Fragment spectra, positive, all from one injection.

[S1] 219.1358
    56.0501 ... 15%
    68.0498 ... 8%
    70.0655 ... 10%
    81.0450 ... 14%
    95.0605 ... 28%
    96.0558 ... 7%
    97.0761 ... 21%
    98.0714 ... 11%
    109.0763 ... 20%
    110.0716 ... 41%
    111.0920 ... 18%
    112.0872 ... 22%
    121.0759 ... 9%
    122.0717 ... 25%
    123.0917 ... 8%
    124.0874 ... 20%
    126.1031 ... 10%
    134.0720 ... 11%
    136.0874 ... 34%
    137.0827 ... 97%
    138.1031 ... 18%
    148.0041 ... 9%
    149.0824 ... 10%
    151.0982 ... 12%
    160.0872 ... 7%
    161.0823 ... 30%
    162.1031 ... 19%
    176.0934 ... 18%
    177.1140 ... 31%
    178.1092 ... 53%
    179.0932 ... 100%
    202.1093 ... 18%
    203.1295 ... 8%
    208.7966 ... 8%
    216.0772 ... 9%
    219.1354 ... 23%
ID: Composition C10H15N6+; not identified further. Estimated probability 0.97. tR 8.9 min.
Peak assignments: 219.1354 C10H15N6+ (precursor) | 202.1093 C10H12N5+ | 178.1092 C8H12N5+ | 176.0934 C8H10N5+ | 162.1031 C9H12N3+ | 161.0823 C8H9N4+ | 160.0872 C9H10N3+ | 151.0982 C7H11N4+ | 149.0824 C7H9N4+ | 138.1031 C7H12N3+ | 137.0827 C6H9N4+ | 136.0874 C7H10N3+ | 134.0720 C7H8N3+ | 126.1031 C6H12N3+ | 124.0874 C6H10N3+ | 123.0917 C7H11N2+ | 122.0717 C6H8N3+ | 121.0759 C7H9N2+ | 112.0872 C5H10N3+ | 111.0920 C6H11N2+ | 110.0716 C5H8N3+ | 109.0763 C6H9N2+ | 98.0714 C4H8N3+ | 97.0761 C5H9N2+ | 96.0558 C4H6N3+ | 95.0605 C5H7N2+ | 81.0450 C4H5N2+ | 70.0655 C4H8N+ | 68.0498 C4H6N+ | 56.0501 C3H6N+

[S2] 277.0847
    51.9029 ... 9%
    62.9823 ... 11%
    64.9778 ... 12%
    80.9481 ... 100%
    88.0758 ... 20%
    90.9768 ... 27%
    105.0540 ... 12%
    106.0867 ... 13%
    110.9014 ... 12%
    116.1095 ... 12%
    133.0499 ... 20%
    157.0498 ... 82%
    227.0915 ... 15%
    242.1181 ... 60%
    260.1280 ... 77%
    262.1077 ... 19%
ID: Low-mass fragments fit 157.0498 C7H9O4+, 133.0499 C5H9O4+, 106.0867 C4H12NO2+, 88.0758 C4H10NO+. Formula: undetermined. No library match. tR 4.9 min.

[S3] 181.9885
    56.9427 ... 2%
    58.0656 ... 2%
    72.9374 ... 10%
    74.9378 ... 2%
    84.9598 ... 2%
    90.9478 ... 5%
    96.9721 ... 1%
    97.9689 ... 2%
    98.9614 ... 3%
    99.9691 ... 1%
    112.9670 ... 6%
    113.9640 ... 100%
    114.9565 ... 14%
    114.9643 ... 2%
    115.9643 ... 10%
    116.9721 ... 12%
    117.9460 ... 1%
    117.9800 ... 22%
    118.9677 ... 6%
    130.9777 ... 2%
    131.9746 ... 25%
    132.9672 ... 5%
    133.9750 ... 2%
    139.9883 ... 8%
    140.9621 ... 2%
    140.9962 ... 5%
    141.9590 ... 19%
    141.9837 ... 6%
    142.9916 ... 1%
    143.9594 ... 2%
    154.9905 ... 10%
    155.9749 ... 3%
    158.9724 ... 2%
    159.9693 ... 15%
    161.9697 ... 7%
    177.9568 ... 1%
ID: Reads as inorganic or metal-containing ion. Estimated probability 0.80. tR 9.7 min.

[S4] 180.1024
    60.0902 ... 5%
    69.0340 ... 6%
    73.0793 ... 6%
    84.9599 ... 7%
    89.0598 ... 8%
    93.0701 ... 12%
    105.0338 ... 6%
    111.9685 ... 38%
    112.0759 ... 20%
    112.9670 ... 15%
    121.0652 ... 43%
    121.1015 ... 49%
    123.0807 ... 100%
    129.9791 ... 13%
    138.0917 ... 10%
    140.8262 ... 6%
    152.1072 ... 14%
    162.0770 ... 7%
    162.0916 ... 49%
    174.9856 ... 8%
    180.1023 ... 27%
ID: Likely formula C10H13NO2 ([M+H]+, ion C10H14NO2+). Estimated probability 0.74. tR 3.6 min.
Peak assignments: 180.1023 C10H14NO2+ (precursor) | 162.0916 C10H12NO+ | 152.1072 C9H14NO+ | 138.0917 C8H12NO+ | 123.0807 C8H11O+ | 121.1015 C9H13+ | 121.0652 C8H9O+ | 112.0759 C6H10NO+ | 105.0338 C7H5O+ | 93.0701 C7H9+ | 69.0340 C4H5O+

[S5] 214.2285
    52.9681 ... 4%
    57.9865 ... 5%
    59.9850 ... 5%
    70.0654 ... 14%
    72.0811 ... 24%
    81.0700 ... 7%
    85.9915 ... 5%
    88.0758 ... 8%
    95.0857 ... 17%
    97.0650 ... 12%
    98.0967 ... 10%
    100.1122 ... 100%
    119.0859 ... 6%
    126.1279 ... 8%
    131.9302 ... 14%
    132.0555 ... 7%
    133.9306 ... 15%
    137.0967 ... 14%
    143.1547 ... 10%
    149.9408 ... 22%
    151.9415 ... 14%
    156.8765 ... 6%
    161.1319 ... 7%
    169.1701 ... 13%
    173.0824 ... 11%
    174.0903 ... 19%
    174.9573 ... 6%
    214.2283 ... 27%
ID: Likely formula C12H27N3 ([M+H]+, ion C12H28N3+). Estimated probability 0.90. tR 7.4 min.
Peak assignments: 214.2283 C12H28N3+ (precursor) | 169.1701 C10H21N2+ | 143.1547 C8H19N2+ | 126.1279 C8H16N+ | 100.1122 C6H14N+ | 98.0967 C6H12N+ | 95.0857 C7H11+ | 81.0700 C6H9+ | 72.0811 C4H10N+ | 70.0654 C4H8N+

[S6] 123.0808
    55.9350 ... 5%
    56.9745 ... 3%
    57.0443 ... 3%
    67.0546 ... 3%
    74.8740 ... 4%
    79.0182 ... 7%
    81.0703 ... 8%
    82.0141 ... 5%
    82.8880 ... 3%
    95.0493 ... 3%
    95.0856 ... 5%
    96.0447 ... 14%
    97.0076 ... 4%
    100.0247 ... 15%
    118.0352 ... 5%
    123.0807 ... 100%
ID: Likely formula C8H10O ([M+H]+, ion C8H11O+). tR 12.0 min.

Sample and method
Organism: Rattus norvegicus
Mass spectrometer: Q Exactive
This injection: sex: female
Study: Nicotine Feeding Response Metabolomics
Keywords: nicotine, untargetted metabolomics
